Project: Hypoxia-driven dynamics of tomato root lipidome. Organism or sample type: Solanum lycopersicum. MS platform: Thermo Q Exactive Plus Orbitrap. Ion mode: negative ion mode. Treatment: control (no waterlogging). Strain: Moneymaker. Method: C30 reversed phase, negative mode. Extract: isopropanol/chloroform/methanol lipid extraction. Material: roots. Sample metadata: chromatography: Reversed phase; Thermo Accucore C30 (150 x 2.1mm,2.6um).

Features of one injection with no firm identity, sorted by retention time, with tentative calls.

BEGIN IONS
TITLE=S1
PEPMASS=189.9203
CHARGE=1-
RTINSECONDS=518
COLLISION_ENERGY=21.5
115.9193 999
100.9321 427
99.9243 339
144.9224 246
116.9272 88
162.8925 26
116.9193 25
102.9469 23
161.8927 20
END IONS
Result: Likely inorganic or metal-containing ion. Confidence 0.80.

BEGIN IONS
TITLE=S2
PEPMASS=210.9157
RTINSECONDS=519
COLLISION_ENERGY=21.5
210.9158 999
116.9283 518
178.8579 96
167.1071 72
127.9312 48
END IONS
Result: Likely inorganic or metal-containing ion. This scan alone may not settle the call. Confidence 0.78.

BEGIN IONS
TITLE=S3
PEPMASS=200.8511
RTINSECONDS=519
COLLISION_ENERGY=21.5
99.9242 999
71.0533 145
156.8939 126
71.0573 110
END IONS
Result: Likely inorganic or metal-containing ion. This scan alone may not settle the call. Confidence 0.78. The spectrum may be mixed.

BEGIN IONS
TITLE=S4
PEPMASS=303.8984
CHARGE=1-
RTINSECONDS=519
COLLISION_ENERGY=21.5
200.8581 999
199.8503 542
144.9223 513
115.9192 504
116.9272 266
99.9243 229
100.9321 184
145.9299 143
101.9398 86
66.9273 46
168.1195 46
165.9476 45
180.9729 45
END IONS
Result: Likely inorganic or metal-containing ion. Confidence 0.80.

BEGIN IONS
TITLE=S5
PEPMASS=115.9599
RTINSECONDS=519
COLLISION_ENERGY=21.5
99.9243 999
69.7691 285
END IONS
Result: Likely inorganic or metal-containing ion. This scan alone may not settle the call. Confidence 0.78. The spectrum may be mixed.

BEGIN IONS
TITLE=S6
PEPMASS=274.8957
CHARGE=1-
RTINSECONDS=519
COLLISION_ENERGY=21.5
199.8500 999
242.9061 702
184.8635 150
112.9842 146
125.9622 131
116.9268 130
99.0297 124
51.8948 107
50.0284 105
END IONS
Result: Likely inorganic or metal-containing ion. Confidence 0.80.

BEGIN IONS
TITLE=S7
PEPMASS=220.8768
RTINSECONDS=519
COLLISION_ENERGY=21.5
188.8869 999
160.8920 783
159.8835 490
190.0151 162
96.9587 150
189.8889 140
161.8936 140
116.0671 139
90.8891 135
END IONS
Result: Likely inorganic or metal-containing ion. Confidence 0.80.

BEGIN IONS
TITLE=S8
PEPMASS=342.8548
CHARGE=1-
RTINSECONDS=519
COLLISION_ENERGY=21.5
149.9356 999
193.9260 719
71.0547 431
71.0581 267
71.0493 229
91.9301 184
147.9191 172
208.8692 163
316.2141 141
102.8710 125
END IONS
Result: Likely inorganic or metal-containing ion. Confidence 0.80.

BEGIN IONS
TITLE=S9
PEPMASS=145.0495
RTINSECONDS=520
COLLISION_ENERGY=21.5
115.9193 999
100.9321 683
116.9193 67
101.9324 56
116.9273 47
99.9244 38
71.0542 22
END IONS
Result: Likely inorganic or metal-containing ion. Confidence 0.80. The spectrum may be mixed.

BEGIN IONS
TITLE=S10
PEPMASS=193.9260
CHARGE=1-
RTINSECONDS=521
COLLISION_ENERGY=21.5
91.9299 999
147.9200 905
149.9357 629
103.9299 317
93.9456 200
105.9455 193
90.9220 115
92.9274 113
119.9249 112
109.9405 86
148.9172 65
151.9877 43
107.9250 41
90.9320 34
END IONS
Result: Likely inorganic or metal-containing ion. Confidence 0.80.

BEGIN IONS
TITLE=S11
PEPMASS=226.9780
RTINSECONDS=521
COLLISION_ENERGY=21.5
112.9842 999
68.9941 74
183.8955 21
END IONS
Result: Likely inorganic or metal-containing ion. Confidence 0.65.

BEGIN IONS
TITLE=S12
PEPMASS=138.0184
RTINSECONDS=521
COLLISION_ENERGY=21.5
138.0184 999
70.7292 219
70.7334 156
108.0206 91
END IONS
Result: Likely inorganic or metal-containing ion. This scan alone may not settle the call. Confidence 0.78.

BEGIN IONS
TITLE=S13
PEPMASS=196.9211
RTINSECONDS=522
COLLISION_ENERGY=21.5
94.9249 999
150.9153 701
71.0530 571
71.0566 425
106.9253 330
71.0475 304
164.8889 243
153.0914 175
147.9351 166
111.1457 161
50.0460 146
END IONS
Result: Likely inorganic or metal-containing ion. Confidence 0.80.

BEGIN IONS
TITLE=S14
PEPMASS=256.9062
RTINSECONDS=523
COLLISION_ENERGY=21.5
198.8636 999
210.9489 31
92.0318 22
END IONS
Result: Likely inorganic or metal-containing ion. This scan alone may not settle the call. Confidence 0.78.

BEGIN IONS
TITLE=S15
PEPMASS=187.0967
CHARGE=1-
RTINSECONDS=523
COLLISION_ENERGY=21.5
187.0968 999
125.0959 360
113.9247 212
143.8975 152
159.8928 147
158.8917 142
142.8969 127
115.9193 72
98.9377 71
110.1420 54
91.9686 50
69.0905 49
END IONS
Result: Likely inorganic or metal-containing ion. This scan alone may not settle the call. Confidence 0.78.
